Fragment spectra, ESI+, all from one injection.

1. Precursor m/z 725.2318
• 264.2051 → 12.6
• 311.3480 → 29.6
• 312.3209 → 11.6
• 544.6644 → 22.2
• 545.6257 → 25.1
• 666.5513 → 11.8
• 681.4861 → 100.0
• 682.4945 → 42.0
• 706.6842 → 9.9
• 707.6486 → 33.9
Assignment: Best ion formula, uncertain: C33H41O18+. Much of the strong signal is not assigned to this ion. Retention 1290 s.

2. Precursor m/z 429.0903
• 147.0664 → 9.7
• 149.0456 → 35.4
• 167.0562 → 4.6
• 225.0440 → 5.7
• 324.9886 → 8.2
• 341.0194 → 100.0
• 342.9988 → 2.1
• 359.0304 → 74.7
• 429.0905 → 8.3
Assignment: Reads as siloxane background ion. Estimated probability 0.95. Retention 1292 s.

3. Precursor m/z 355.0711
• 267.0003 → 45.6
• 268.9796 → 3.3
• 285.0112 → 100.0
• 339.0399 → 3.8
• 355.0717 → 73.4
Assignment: Reads as siloxane background ion. Estimated probability 0.95. Retention 1295 s.

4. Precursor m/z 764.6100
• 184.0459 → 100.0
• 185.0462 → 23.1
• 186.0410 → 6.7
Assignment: Best ion formula, uncertain: C42H85NO8P+. The selected precursor is its M+2 isotope peak. Retention 1303 s.

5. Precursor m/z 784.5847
• 146.9825 → 100.0 "C2H5NaO4P+"
• 441.2397 → 6.0 "C21H39NaO6P+"
• 469.2709 → 2.0
• 579.5375 → 57.7
• 601.5192 → 67.1
• 725.5125 → 26.4 "C39H75NaO8P+"
• 784.5869 → 12.2 "C42H84NNaO8P+ (precursor)"
Assignment: Best ion formula, uncertain: C42H84NNaO8P+. Estimated probability 0.63. Retention 1303 s.

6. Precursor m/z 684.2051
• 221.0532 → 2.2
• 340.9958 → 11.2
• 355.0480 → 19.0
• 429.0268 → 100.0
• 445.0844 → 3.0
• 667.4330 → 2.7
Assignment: Reads as siloxane background ion. This scan alone may not settle the call. Estimated probability 0.93. Retention 1307 s.

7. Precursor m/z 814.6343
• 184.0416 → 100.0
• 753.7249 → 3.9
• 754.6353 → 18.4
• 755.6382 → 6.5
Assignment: Best ion formula, uncertain: C46H89NO8P+. Much of the strong signal is not assigned to this ion. Retention 1311 s.

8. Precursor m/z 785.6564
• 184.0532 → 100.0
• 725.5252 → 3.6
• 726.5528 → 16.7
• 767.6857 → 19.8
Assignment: Likely the lipid SM 40:2;O2 (C45H89N2O6P, [M+H]+). Estimated probability 0.90. Retention 1314 s.

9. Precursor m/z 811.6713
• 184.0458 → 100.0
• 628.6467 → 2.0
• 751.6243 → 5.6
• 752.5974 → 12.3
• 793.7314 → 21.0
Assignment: Best ion formula, uncertain: C47H92N2O6P+. This scan alone may not settle the call. Much of the strong signal is not assigned to this ion. Retention 1325 s.

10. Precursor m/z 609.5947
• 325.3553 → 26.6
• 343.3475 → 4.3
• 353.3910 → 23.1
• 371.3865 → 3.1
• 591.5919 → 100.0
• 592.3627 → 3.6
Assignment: The ion is C38H77N2O3+. This scan alone may not settle the call. Retention 1327 s.

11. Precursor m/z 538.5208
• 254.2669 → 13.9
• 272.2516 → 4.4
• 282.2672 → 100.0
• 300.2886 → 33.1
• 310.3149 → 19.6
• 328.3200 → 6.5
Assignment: The ion is C34H68NO3+. This scan alone may not settle the call. Much of the strong signal is not assigned to this ion. Retention 1331 s.

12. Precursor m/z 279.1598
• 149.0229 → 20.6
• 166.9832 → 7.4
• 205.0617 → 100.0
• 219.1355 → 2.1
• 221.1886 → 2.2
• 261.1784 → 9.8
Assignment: C16H23O4+; most likely C16H22O4 as [M+H]+. No structure assigned. Much of the strong signal is not assigned to this ion. Retention 1332 s.

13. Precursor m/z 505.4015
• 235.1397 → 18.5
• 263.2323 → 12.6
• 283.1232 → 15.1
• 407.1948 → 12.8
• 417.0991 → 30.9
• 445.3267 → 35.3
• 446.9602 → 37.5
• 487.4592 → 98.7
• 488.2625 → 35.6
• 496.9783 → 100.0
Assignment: Best ion formula, uncertain: C30H53N2O4+. This scan alone may not settle the call. Retention 1335 s.

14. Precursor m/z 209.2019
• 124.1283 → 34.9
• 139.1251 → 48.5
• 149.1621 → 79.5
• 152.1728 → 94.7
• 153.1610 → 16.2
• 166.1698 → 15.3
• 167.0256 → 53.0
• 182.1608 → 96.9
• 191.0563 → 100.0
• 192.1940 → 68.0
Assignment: The ion is C13H25N2+. This scan alone may not settle the call. Retention 1336 s.

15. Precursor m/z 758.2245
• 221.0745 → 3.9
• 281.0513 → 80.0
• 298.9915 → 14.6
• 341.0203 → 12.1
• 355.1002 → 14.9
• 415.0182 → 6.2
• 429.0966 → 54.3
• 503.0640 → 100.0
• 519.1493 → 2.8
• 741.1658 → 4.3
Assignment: Reads as siloxane background ion. This scan alone may not settle the call. Estimated probability 0.93. Retention 1362 s.

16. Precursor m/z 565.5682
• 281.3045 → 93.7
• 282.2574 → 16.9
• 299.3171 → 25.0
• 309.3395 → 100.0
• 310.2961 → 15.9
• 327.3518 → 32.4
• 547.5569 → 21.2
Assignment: The ion is C36H73N2O2+. This scan alone may not settle the call. Retention 1363 s.

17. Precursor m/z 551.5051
• 95.0859 → 39.5 "C7H11+"
• 97.1016 → 13.0 "C7H13+"
• 109.1018 → 30.2 "C8H13+"
• 111.1174 → 5.9 "C8H15+"
• 123.1176 → 19.2 "C9H15+"
• 137.1335 → 10.2 "C10H17+"
• 211.2072 → 4.8
• 221.2280 → 4.9
• 239.2386 → 24.0
• 551.5069 → 100.0 "C35H67O4+ (precursor)"
Assignment: Best ion formula, uncertain: C35H67O4+. This scan alone may not settle the call. Estimated probability 0.83. Retention 1378 s.

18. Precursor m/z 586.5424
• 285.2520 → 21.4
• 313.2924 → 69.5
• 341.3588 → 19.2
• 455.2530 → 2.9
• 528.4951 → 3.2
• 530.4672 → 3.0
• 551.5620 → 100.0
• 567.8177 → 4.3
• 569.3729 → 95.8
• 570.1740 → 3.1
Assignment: Best ion formula, uncertain: C35H72NO5+. This scan alone may not settle the call. Much of the strong signal is not assigned to this ion. Retention 1383 s.

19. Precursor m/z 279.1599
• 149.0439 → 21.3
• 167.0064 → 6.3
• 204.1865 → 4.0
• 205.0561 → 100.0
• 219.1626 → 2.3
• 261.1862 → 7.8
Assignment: The ion is C16H23O4+. This scan alone may not settle the call. Much of the strong signal is not assigned to this ion. Retention 1384 s.

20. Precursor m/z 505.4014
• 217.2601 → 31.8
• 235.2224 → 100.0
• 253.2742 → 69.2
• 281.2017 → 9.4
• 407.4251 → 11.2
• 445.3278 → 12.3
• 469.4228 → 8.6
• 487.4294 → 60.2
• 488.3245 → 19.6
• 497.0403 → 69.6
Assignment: Best ion formula, uncertain: C30H53N2O4+. This scan alone may not settle the call. Retention 1387 s.

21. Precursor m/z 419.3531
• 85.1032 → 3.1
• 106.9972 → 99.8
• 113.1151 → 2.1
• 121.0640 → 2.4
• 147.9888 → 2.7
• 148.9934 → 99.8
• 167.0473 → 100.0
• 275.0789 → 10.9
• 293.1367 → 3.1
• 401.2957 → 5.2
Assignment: Best ion formula, uncertain: C27H47O3+. This scan alone may not settle the call. Much of the strong signal is not assigned to this ion. Retention 1394 s.

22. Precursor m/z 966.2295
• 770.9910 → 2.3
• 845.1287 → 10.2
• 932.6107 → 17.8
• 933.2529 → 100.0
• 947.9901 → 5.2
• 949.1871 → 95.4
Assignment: Reads as siloxane background ion. This scan alone may not settle the call. Estimated probability 0.93. Retention 1395 s.

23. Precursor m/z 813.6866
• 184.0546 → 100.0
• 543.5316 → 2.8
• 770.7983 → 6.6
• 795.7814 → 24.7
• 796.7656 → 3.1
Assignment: Best ion formula, uncertain: C47H94N2O6P+. This scan alone may not settle the call. Much of the strong signal is not assigned to this ion. Retention 1398 s.

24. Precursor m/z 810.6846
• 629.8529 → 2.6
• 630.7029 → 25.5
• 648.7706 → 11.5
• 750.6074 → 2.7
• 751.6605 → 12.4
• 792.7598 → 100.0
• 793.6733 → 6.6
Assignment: The ion is C48H92NO8+. This scan alone may not settle the call. Much of the strong signal is not assigned to this ion. Retention 1399 s.

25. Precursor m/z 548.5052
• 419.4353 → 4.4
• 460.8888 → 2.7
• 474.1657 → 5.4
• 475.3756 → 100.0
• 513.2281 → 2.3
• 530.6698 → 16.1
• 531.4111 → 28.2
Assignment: Best ion formula, uncertain: C35H66NO3+. This scan alone may not settle the call. Retention 1401 s.

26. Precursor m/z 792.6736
• 264.2763 → 38.4
• 600.6422 → 3.4
• 612.6276 → 100.0 "C39H82NO3+"
• 614.6292 → 11.5
• 630.6277 → 34.7
Assignment: A weak lead: HexCer 42:2;O2, C48H91NO8, [M+H-H2O]+. This scan alone may not settle the call. Estimated probability 0.67. Retention 1401 s.

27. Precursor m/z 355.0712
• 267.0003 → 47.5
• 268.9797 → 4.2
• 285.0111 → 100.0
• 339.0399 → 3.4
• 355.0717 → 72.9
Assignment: Reads as siloxane background ion. Estimated probability 0.95. Retention 1405 s.

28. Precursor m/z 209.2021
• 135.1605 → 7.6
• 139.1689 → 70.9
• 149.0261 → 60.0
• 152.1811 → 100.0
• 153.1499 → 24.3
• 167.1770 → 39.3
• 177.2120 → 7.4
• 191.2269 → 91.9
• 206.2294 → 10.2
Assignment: The ion is C13H25N2+. This scan alone may not settle the call. Retention 1409 s.

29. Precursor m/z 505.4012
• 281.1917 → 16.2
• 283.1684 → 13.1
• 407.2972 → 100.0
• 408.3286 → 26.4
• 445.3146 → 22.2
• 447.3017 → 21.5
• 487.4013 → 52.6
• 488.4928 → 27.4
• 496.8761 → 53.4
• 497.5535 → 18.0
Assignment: Best ion formula, uncertain: C30H53N2O4+. This scan alone may not settle the call. Retention 1411 s.

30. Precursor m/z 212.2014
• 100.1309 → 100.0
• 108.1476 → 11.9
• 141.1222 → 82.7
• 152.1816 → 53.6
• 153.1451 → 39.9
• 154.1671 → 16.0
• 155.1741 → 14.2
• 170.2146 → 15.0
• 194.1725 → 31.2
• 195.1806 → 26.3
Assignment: Best ion formula, uncertain: C13H26NO+. This scan alone may not settle the call. Retention 1413 s.

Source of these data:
Species: Homo sapiens
MS platform: LTQ Velos ETD
Clinical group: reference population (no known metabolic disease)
Material: cerebrospinal fluid
Method: lipidomics LC-MS/MS positive mode
Dataset: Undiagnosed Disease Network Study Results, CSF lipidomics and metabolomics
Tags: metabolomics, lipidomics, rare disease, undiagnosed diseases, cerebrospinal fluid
